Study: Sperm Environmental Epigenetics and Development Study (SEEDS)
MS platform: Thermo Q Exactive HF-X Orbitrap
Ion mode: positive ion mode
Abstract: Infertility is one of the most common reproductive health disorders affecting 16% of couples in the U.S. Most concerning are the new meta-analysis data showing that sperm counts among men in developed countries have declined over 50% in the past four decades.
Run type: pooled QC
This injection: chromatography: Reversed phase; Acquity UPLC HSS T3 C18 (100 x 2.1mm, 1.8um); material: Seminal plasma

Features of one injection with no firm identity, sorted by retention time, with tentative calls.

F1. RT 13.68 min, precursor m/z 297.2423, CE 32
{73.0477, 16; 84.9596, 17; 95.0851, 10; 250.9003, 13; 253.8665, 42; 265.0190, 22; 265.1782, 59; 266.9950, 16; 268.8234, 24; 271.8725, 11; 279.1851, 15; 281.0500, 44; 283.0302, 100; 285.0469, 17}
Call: Tentative composition C18H33O3+. A better scan would help confirm this. Much of the strong signal is not assigned to this ion. The spectrum may be mixed.

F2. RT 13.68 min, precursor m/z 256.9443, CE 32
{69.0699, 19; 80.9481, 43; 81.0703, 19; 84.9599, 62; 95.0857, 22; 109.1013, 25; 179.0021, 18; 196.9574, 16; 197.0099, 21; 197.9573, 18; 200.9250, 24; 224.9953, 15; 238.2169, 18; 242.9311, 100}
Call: Likely inorganic or metal-containing ion. The spectrum may be mixed.

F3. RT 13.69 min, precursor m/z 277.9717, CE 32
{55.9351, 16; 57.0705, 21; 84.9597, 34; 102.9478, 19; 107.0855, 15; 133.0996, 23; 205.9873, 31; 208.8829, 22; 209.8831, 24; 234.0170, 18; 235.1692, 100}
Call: Likely inorganic or metal-containing ion. A better scan would help confirm this.

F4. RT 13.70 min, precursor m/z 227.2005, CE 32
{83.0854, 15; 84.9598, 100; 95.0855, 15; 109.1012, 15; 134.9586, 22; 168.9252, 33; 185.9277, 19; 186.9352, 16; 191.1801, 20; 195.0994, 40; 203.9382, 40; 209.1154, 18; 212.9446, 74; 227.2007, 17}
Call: Tentative composition C14H27O2+. Another ion of the same compound would help confirm this. Much of the strong signal is not assigned to this ion. The spectrum may be mixed.

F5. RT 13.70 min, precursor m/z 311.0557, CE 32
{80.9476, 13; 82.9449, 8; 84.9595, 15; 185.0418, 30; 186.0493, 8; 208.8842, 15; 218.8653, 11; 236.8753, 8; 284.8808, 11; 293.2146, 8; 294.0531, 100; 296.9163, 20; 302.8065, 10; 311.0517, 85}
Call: No formula scored well. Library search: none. The spectrum may be mixed.

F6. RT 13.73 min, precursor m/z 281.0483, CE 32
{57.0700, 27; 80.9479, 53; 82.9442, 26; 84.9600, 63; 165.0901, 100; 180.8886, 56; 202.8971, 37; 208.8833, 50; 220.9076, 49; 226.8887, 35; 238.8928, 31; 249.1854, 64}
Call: Likely inorganic or metal-containing ion. The spectrum may be mixed.

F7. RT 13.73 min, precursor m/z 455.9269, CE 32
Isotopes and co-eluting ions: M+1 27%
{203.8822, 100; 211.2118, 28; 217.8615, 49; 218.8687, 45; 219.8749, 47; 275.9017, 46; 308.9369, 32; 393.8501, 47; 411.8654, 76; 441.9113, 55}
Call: Likely inorganic or metal-containing ion.

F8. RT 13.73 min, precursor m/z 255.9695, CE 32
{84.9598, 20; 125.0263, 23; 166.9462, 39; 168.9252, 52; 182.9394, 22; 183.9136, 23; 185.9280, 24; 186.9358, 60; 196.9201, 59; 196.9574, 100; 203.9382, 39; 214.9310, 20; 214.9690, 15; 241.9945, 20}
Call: Likely inorganic or metal-containing ion. The spectrum may be mixed.

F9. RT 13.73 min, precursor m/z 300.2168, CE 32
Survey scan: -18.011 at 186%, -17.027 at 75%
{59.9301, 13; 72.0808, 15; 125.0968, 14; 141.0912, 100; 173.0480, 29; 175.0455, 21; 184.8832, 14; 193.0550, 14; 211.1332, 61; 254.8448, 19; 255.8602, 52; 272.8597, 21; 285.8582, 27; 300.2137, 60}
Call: Low-mass fragments fit 141.0912 C8H13O2+, 125.0968 C8H13O+, 72.0808 C4H10N+. No formula scored well. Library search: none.

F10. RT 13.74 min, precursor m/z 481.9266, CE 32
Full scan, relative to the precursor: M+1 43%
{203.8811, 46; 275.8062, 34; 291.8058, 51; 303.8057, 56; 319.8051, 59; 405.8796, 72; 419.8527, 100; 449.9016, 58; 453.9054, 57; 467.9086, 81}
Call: Likely inorganic or metal-containing ion.

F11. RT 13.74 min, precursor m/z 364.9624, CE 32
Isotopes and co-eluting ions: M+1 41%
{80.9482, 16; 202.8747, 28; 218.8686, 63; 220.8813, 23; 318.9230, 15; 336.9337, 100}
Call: Likely inorganic or metal-containing ion.

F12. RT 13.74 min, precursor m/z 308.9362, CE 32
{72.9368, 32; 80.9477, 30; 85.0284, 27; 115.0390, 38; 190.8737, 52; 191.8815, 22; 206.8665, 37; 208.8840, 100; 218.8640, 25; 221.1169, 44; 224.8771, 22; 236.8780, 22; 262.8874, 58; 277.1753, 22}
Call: Likely inorganic or metal-containing ion. The spectrum may be mixed.

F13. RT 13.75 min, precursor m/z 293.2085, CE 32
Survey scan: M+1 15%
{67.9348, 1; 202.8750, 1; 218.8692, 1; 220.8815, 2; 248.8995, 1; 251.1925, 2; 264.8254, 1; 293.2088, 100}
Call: Likely inorganic or metal-containing ion. A better scan would help confirm this.

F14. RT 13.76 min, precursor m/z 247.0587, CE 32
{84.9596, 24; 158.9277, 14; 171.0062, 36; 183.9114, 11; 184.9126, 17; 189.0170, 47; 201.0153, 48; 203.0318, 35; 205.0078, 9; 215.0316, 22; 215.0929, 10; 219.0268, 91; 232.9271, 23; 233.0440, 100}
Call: Precursor loses C2H4 to 219.0268. No formula scored well. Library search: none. The spectrum may be mixed.

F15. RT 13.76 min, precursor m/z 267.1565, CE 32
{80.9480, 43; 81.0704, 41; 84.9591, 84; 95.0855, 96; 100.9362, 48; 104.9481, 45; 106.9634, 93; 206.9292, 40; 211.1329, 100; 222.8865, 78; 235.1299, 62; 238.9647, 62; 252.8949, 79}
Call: Likely inorganic or metal-containing ion. A better scan would help confirm this. The spectrum may be mixed.

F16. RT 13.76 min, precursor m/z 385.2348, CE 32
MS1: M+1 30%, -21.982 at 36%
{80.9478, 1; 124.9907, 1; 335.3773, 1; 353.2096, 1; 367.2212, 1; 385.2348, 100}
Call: Tentative composition C22H34NaO4+.

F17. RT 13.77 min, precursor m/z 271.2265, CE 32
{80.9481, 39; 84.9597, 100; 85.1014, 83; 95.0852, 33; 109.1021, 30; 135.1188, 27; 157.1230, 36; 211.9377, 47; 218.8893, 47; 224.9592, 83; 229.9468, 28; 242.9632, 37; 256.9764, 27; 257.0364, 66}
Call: Tentative composition C16H31O3+. Another ion of the same compound would help confirm this. Much of the strong signal is not assigned to this ion. The spectrum may be mixed.

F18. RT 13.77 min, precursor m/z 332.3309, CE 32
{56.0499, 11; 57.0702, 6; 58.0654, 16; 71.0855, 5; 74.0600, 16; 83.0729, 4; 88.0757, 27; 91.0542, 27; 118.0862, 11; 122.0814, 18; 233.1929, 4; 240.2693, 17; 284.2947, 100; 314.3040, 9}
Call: Composition C23H42N+; not identified further. A better scan would help confirm this. The spectrum may be mixed.

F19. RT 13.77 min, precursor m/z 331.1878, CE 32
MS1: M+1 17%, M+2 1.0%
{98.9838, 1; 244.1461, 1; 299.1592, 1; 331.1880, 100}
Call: Tentative composition C18H28NaO4+.
Peaks:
  331.1880 = C18H28NaO4+ (precursor)
  244.1461 = C16H20O2+•

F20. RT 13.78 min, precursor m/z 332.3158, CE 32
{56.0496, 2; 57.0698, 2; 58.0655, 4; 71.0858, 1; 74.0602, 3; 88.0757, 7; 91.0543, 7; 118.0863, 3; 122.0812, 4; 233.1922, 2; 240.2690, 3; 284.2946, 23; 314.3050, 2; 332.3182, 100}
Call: Formula candidates: C19H42NO3+ (88% of fragment height). Assuming C19H42NO3+: fragments: 314.3050 C19H40NO2+, 284.2946 C18H38NO+, 240.2690 C16H34N+, 122.0812 C4H12NO3+, 118.0863 C5H12NO2+, 91.0543 C7H7+, 88.0757 C4H10NO+, 74.0602 C3H8NO+, 58.0655 C3H8N+, 57.0698 C4H9+, 56.0496 C3H6N+. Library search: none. The spectrum may be mixed.

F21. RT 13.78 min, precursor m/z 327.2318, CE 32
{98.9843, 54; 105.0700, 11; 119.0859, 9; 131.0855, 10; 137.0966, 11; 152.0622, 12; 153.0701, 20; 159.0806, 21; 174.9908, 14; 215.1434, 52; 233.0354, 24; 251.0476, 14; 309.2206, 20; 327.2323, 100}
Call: Composition C22H31O2+; not identified further. A better scan would help confirm this. The spectrum may be mixed.
Peaks:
  327.2323 = C22H31O2+ (precursor)
  309.2206 = C22H29O+
  215.1434 = C15H19O+
  159.0806 = C11H11O+
  153.0701 = C12H9+
  152.0622 = C12H8+•
  137.0966 = C9H13O+
  131.0855 = C10H11+
  119.0859 = C9H11+
  105.0700 = C8H9+
Structure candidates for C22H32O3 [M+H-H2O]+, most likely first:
  0.10 1a,1b-dihomo-15-deoxy-delta-12,14-pgj2, CCCCCC=CC=C1C(=O)C=CC1CC=CCCCCCC(=O)O
  0.90 not listed

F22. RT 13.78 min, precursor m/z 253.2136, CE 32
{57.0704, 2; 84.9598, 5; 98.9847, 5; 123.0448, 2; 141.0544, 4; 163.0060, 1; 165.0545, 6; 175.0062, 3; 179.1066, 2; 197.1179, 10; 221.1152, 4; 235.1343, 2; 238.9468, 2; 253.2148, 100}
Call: Low-mass fragments fit 57.0704 C4H9+. No formula scored well. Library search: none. The spectrum may be mixed.

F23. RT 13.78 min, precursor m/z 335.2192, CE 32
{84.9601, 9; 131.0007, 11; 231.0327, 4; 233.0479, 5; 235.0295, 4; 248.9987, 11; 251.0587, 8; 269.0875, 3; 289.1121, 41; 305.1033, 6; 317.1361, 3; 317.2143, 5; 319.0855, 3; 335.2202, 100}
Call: Tentative composition C18H32NaO4+. A better scan would help confirm this. The spectrum may be mixed.

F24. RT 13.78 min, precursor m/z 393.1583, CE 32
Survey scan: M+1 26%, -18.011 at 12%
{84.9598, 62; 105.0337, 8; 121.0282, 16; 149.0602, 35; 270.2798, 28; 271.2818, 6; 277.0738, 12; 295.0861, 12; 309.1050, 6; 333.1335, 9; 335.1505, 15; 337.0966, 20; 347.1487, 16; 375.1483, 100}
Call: Precursor loses H2O to 375.1483, C4H8 to 337.0966. No formula scored well. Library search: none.

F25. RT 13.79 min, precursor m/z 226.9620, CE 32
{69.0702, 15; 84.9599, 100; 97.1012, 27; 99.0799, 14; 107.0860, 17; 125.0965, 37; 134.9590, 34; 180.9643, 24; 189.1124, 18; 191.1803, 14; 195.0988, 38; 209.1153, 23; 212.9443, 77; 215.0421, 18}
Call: No formula scored well. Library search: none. The spectrum may be mixed.

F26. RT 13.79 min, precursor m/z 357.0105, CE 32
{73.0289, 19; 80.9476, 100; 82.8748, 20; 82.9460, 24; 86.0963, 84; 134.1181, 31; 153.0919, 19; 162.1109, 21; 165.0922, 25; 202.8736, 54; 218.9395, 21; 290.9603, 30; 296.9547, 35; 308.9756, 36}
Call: Likely inorganic or metal-containing ion.

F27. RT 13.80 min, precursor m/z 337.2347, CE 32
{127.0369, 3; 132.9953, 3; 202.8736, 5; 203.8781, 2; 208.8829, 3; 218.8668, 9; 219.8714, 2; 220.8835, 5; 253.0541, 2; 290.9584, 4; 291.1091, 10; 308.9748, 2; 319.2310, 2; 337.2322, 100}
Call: Tentative composition C18H34NaO4+. Another ion of the same compound would help confirm this. The spectrum may be mixed.

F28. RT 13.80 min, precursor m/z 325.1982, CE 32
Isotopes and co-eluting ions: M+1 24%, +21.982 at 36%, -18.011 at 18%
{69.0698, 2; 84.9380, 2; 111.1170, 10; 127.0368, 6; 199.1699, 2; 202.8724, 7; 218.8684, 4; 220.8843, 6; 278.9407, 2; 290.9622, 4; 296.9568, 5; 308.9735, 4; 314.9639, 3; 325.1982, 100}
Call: Likely formula C16H30O5 ([M+Na]+, ion C16H30NaO5+).

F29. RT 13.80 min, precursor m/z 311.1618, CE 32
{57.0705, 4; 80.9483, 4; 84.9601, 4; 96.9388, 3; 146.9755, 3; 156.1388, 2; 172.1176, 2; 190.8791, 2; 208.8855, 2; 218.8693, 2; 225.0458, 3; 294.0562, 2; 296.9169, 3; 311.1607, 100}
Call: Composition C18H24NaO3+; not identified further. Another ion of the same compound would help confirm this. The spectrum may be mixed.
